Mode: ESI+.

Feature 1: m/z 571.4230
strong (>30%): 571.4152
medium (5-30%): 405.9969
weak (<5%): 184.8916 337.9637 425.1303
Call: Best ion formula, uncertain: C30H60NaO8+. This ion alone may not settle the call. Retention time: 563 s.

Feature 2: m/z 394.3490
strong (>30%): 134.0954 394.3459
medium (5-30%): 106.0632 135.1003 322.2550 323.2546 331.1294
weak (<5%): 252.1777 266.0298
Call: Ion formula C28H44N+; adduct and structure open. This scan alone may not settle the call. Retention time: 621 s.

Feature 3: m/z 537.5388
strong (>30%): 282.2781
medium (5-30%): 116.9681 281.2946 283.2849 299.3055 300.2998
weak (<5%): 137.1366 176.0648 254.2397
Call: Tentatively N-[2-(hexadecanoylamino)ethyl]hexadecanamide, CCCCCCCCCCCCCCCC(=O)NCCNC(=O)CCCCCCCCCCCCCCC or a related isomer (C34H68N2O2, [M+H]+). Retention time: 614 s.
Fragment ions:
  299.3055 C18H39N2O+
  282.2781 C18H36NO+
  281.2946 C18H37N2+
Candidates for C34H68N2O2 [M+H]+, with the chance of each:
  N-[2-(hexadecanoylamino)ethyl]hexadecanamide, CCCCCCCCCCCCCCCC(=O)NCCNC(=O)CCCCCCCCCCCCCCC: 67%
  something else: 33%

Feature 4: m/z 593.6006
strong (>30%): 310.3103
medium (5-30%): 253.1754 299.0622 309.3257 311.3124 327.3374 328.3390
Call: Likely CCCCCCCCCCCCCCCCCC(=O)NCCNC(=O)CCCCCCCCCCCCCCCCC or a close isomer (C38H76N2O2, [M+H]+). Retention time: 673 s.
Fragment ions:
  327.3374 C20H43N2O+
  310.3103 C20H40NO+
  309.3257 C20H41N2+
Candidates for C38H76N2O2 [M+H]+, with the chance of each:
  CCCCCCCCCCCCCCCCCC(=O)NCCNC(=O)CCCCCCCCCCCCCCCCC: 75%
  something else: 25%

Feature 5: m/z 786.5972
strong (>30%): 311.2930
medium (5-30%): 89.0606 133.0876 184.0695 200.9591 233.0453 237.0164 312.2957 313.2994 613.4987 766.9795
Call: Best ion formula, uncertain: C40H84NO13+. This ion alone may not settle the call. Retention time: 554 s.

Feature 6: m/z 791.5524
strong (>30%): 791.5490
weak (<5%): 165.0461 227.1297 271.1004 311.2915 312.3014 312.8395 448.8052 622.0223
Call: Ion formula C40H80NaO13+; adduct and structure open. This ion alone may not settle the call. Retention time: 552 s.

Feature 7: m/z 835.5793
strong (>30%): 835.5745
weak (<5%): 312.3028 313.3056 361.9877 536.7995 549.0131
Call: Ion formula C42H84NaO14+; adduct and structure open. This ion alone may not settle the call. Retention time: 551 s.

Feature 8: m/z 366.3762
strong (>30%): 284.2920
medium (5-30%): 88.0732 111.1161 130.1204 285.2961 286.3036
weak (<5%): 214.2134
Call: Ion formula C24H48NO+; adduct and structure open. This scan alone may not settle the call. Retention time: 607 s.

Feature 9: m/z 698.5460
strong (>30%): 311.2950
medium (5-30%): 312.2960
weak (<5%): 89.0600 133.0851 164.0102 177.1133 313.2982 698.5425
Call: Tentatively CCCCCCCCCCCCCCCCCC(=O)OCCOCCOCCOCCOCCOCCOCCOCCOCCO or a related isomer (C36H72O11, [M+NH4]+). Retention time: 558 s.
Fragment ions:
  698.5425 precursor
  311.2950 C20H39O2+
  133.0851 C6H13O3+
Candidates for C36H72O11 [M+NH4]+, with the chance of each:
  CCCCCCCCCCCCCCCCCC(=O)OCCOCCOCCOCCOCCOCCOCCOCCOCCO: 69%
  something else: 31%

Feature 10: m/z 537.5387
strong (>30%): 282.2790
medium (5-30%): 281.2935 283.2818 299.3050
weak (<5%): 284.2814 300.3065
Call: Tentatively N-[2-(hexadecanoylamino)ethyl]hexadecanamide, CCCCCCCCCCCCCCCC(=O)NCCNC(=O)CCCCCCCCCCCCCCC or a related isomer (C34H68N2O2, [M+H]+). Retention time: 585 s.
Fragment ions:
  299.3050 C18H39N2O+
  282.2790 C18H36NO+
Candidates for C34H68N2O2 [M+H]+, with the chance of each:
  N-[2-(hexadecanoylamino)ethyl]hexadecanamide, CCCCCCCCCCCCCCCC(=O)NCCNC(=O)CCCCCCCCCCCCCCC: 68%
  something else: 32%

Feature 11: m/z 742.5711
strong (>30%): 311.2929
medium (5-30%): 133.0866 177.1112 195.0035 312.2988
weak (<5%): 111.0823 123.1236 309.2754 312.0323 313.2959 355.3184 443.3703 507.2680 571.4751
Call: Ion formula C38H80NO12+; adduct and structure open. This scan alone may not settle the call. Retention time: 556 s.

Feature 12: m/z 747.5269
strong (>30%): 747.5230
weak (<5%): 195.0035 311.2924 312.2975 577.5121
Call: Ion formula C38H76NaO12+; adduct and structure open. This ion alone may not settle the call. Retention time: 555 s.

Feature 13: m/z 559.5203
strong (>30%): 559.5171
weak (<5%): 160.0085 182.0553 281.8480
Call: Ion formula C34H68N2NaO2+; adduct and structure open. This ion alone may not settle the call. Retention time: 585 s.

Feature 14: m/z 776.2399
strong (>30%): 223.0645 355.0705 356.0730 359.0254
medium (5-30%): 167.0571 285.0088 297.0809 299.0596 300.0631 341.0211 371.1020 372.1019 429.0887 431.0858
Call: Likely siloxane background ion. Retention time: 627 s.

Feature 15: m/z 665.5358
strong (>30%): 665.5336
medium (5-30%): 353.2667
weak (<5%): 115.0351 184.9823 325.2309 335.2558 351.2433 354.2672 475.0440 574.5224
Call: Best ion formula, uncertain: C38H74NaO7+. This scan alone may not settle the call. Retention time: 707 s.

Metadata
Instrument: maXis
Setting: bioreactor
Treatment: Cholic acid
Time: 12 h
Data set: Bile Acid Bioreactor Samples
Repository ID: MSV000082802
